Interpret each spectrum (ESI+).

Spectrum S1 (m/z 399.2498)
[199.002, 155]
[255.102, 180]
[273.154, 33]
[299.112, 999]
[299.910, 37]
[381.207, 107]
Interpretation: Ion formula C18H40O7P+; adduct and structure open. This scan alone may not settle the call. Much of the strong signal is not assigned to this ion. Retention 4597 s.

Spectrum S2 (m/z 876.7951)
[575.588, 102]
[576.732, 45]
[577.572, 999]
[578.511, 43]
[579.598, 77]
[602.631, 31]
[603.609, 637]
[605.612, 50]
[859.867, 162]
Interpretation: Ion formula C55H106NO6+; adduct and structure open. This scan alone may not settle the call. Retention 4602 s.

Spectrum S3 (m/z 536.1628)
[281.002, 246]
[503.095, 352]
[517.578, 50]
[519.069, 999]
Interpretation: Reads as siloxane background ion. This scan alone may not settle the call. Retention 4613 s.

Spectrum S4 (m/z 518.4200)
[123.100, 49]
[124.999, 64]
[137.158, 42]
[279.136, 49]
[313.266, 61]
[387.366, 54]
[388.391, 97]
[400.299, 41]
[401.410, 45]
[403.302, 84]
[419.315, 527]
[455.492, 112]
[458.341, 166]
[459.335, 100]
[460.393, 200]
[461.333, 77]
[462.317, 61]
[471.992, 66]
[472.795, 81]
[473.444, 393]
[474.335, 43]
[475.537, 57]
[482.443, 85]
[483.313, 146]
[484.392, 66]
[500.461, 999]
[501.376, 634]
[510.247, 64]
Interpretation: Ion formula probably C32H56NO4+. This scan alone may not settle the call. Retention 4614 s.

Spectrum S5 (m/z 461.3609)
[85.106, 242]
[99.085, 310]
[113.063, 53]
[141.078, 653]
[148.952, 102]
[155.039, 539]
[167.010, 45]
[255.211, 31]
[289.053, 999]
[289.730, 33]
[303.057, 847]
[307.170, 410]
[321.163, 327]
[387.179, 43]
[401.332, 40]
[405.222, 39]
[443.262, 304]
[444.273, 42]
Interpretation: Ion formula C29H49O4+; adduct and structure open. This scan alone may not settle the call. Much of the strong signal is not assigned to this ion. Retention 4615 s.

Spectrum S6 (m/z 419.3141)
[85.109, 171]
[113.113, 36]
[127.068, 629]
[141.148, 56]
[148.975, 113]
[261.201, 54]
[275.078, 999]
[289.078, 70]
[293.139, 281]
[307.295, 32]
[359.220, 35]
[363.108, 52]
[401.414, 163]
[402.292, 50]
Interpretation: Ion formula C26H43O4+; adduct and structure open. This scan alone may not settle the call. Much of the strong signal is not assigned to this ion. Retention 4617 s.

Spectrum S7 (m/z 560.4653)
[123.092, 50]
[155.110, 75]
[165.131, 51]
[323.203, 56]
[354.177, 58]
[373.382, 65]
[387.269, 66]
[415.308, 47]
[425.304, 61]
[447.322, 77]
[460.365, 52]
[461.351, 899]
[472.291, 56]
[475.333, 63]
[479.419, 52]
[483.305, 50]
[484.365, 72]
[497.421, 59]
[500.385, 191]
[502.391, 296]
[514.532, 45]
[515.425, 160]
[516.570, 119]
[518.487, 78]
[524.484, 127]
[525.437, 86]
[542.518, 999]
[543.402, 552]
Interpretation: Ion formula probably C35H62NO4+. This scan alone may not settle the call. Retention 4619 s.

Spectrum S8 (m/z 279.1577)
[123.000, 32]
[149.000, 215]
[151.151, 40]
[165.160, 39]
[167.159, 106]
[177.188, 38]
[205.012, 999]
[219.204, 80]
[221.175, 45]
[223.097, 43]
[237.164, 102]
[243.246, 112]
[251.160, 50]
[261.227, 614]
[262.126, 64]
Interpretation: Ion formula C16H23O4+; adduct and structure open. This scan alone may not settle the call. Much of the strong signal is not assigned to this ion. Retention 4626 s.

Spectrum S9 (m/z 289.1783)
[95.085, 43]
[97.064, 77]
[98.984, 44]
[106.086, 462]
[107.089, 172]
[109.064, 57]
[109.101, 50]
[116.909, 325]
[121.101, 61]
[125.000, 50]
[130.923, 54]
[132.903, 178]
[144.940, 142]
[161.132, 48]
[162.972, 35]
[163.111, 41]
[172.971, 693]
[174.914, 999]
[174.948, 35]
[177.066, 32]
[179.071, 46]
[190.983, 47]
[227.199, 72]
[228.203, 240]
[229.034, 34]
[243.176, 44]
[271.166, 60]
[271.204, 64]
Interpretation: Ion formula probably C18H25O3+. This scan alone may not settle the call. Much of the strong signal is not assigned to this ion. Retention 4628 s.

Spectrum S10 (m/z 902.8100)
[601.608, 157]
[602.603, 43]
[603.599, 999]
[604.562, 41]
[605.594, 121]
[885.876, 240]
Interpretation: Ion formula C57H108NO6+; adduct and structure open. This scan alone may not settle the call. Retention 4645 s.

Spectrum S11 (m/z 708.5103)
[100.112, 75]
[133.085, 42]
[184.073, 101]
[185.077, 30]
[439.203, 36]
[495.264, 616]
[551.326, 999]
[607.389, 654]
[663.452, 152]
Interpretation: Losses from the precursor: C2H7N to 663.452. Low-mass fragments fit 100.112 C6H14N+. No confident formula. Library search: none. Retention 4648 s.

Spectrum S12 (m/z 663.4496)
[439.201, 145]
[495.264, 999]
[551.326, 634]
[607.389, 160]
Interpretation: Likely Tris(2,4-di-tert-butylphenyl)phosphate, CC(C)(C)c1ccc(OP(=O)(Oc2ccc(C(C)(C)C)cc2C(C)(C)C)Oc2ccc(C(C)(C)C)cc2C(C)(C)C)c(C(C)(C)C)c1 (C42H63O4P, [M+H]+). Class: Organic phosphoric acids and derivatives. Retention 4654 s.
Peak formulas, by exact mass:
  439.201 = C26H32O4P+
  495.264 = C30H40O4P+
  551.326 = C34H48O4P+
  607.389 = C38H56O4P+ (C4H8 lost)
Candidates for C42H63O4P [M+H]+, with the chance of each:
  Tris(2,4-di-tert-butylphenyl)phosphate, CC(C)(C)c1ccc(OP(=O)(Oc2ccc(C(C)(C)C)cc2C(C)(C)C)Oc2ccc(C(C)(C)C)cc2C(C)(C)C)c(C(C)(C)C)c1, p=0.80
  tris(3,5-ditert-butylphenyl) phosphate, CC(C)(C)c1cc(OP(=O)(Oc2cc(C(C)(C)C)cc(C(C)(C)C)c2)Oc2cc(C(C)(C)C)cc(C(C)(C)C)c2)cc(C(C)(C)C)c1, p=0.04
  other, p=0.16

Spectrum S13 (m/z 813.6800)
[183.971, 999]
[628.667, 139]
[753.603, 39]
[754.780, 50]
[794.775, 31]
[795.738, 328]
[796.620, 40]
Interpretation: Ion formula probably C47H94N2O6P+. This scan alone may not settle the call. Much of the strong signal is not assigned to this ion. Retention 4657 s.

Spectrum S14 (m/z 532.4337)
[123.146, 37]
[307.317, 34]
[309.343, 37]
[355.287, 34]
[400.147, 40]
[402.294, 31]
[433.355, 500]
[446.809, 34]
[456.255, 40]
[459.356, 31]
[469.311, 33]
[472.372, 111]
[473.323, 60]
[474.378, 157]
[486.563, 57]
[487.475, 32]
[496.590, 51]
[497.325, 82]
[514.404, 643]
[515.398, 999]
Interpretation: Ion formula probably C33H58NO4+. This scan alone may not settle the call. Retention 4662 s.

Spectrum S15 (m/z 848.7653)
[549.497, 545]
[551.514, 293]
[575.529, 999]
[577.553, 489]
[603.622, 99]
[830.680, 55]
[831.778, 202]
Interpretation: Ion formula C53H102NO6+; adduct and structure open. This scan alone may not settle the call. Retention 4663 s.

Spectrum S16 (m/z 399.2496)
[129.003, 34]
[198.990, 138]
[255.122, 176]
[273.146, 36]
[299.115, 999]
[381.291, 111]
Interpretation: Ion formula C18H40O7P+; adduct and structure open. This scan alone may not settle the call. Much of the strong signal is not assigned to this ion. Retention 4666 s.

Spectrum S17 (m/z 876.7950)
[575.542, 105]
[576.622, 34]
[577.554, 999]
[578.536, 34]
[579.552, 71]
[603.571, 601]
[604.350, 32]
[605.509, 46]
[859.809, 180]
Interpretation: Ion C55H106NO6+, likely [M+NH4]+ of C55H102O6; structure open. Class: Glycerolipids. This scan alone may not settle the call. Retention 4674 s.
Peak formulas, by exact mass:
  577.554 = C38H73O3+
  603.571 = C40H75O3+
  605.509 = C38H69O5+

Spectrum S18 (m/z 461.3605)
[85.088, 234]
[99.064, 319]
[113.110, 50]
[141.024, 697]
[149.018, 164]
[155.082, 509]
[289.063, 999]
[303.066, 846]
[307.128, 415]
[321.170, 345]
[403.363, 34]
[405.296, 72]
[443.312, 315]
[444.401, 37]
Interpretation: Ion formula C29H49O4+; adduct and structure open. This scan alone may not settle the call. Much of the strong signal is not assigned to this ion. Retention 4676 s.

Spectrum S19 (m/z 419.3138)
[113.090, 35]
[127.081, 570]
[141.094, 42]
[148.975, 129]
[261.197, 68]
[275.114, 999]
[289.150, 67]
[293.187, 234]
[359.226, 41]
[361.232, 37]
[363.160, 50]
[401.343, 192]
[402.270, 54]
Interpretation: Ion formula C26H43O4+; adduct and structure open. This scan alone may not settle the call. Much of the strong signal is not assigned to this ion. Retention 4678 s.

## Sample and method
Organism: Mus musculus
Acquired on: LTQ Orbitrap Velos
Method: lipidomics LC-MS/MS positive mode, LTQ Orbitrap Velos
Material: lung
Time: 1 days
Study: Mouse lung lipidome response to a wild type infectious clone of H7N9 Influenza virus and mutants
